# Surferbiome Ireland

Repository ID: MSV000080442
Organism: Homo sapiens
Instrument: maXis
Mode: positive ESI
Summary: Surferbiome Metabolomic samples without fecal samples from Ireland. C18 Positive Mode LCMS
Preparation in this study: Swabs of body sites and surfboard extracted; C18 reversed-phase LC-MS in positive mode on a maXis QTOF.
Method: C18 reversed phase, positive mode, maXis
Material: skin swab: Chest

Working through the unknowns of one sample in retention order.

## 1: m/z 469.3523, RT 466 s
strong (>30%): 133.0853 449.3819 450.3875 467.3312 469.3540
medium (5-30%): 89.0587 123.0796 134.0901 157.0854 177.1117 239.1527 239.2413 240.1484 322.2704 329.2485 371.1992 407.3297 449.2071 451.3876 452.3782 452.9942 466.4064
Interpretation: Low-mass fragments fit 89.0587 C4H9O2+. Commonly read as 89.0587 (polyethylene glycol unit), though other structures fit.

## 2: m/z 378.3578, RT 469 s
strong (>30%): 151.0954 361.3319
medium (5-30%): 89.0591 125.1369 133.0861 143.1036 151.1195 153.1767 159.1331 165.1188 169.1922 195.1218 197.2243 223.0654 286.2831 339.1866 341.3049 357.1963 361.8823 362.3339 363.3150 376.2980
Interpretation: Ion formula probably C21H48NO4+.

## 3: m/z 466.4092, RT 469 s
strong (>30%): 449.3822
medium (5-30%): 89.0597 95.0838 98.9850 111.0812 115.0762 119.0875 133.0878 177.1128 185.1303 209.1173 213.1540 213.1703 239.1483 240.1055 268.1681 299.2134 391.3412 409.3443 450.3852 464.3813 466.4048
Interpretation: Ion formula probably C25H56NO6+. A better scan would help confirm this.
Peak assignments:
  111.0812 = C7H11O+
  115.0762 = C6H11O2+
  239.1483 = C10H23O6+
  391.3412 = C22H47O5+ loss of C3H9NO
  449.3822 = C25H53O6+ loss of NH3
  466.4048 = precursor

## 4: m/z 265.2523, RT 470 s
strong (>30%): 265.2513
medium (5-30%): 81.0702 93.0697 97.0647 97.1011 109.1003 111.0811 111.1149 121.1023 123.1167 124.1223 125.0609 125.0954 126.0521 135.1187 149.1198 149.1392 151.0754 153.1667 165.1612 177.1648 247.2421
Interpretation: The ion is C18H33O+.

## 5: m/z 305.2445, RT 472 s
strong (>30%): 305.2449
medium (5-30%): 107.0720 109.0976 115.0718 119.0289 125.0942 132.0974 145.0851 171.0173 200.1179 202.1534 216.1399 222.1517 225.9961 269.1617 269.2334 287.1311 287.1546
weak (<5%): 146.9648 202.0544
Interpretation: The ion is C18H34NaO2+. This ion alone may not settle the call.

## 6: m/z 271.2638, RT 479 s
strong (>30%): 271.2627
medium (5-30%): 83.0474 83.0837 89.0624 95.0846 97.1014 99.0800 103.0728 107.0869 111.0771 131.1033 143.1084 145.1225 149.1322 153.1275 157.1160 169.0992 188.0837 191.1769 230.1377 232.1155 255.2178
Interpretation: Ion formula probably C17H35O2+.

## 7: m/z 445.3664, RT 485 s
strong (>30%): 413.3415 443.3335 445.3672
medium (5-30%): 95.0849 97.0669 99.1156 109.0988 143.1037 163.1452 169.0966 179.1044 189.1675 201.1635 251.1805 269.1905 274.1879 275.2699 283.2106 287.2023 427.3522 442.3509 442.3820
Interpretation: Ion formula probably C29H49O3+. A better scan would help confirm this.

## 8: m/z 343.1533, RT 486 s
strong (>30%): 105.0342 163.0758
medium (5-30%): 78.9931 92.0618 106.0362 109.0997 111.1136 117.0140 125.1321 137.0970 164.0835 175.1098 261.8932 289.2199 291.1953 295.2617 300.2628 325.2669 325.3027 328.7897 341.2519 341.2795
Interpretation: Likely Di(propylene glycol) dibenzoate, CC(COCC(C)OC(=O)c1ccccc1)OC(=O)c1ccccc1 or a close isomer (C20H22O5, [M+H]+).
Ranked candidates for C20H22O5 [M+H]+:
  Di(propylene glycol) dibenzoate, CC(COCC(C)OC(=O)c1ccccc1)OC(=O)c1ccccc1: 0.42
  2-(2-benzoyloxypropoxy)propyl benzoate, CC(COC(=O)c1ccccc1)OCC(C)OC(=O)c1ccccc1: 0.18
  3-(3-benzoyloxypropoxy)propyl benzoate, O=C(OCCCOCCCOC(=O)c1ccccc1)c1ccccc1: 0.08
  not listed: 0.32
Peak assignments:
  92.0618 = C7H8+•
  105.0342 = C7H5O+
  125.1321 = C9H17+
  137.0970 = C9H13O+
  163.0758 = C10H11O2+
  164.0835 = C10H12O2+•

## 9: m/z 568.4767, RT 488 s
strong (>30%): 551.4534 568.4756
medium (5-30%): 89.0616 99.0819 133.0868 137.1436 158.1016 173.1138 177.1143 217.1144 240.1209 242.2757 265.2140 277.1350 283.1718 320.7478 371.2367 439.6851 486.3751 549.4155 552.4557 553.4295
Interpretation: Ion formula probably C30H66NO8+. A better scan would help confirm this.

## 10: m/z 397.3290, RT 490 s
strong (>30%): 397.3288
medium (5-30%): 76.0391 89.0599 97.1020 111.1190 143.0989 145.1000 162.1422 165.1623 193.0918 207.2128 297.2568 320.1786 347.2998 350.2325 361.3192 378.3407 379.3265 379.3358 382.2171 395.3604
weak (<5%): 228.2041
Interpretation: Ion formula probably C22H46NaO4+. This ion alone may not settle the call.

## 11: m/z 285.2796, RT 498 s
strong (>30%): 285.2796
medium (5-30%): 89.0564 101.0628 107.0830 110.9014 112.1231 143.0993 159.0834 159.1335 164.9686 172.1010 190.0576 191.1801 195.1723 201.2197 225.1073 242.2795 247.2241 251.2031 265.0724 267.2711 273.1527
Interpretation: Ion formula probably C18H37O2+.

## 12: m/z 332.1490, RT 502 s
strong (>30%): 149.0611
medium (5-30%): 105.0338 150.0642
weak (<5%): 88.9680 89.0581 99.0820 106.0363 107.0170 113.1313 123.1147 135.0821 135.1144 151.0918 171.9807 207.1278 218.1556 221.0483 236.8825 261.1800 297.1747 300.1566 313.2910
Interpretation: Ion formula probably C18H22NO5+. A better scan would help confirm this.

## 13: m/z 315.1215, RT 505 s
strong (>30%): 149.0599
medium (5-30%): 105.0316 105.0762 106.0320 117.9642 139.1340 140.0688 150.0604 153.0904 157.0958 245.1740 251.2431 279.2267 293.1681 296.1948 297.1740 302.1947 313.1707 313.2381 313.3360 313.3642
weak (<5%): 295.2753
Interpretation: [M+H]+ of C18H18O5; best candidate, uncertain: Diethylene glycol dibenzoate, O=C(OCCOCCOC(=O)c1ccccc1)c1ccccc1. A better scan would help confirm this.
Ranked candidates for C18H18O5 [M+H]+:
  Diethylene glycol dibenzoate, O=C(OCCOCCOC(=O)c1ccccc1)c1ccccc1: 0.50
  not listed: 0.50
Peak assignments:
  149.0599 = C9H9O2+
  153.0904 = C9H13O2+

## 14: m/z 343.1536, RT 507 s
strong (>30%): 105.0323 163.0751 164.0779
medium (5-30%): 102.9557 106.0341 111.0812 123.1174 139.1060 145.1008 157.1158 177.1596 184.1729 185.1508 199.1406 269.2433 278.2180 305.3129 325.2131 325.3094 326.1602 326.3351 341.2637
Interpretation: Ion formula probably C20H23O5+. Some main peaks are unassigned, so the spectrum may be mixed.

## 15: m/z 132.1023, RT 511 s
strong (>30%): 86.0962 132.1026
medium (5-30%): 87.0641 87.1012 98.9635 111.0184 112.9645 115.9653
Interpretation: Ion C6H14NO2+, likely [M+H]+ of C6H13NO2; structure open.
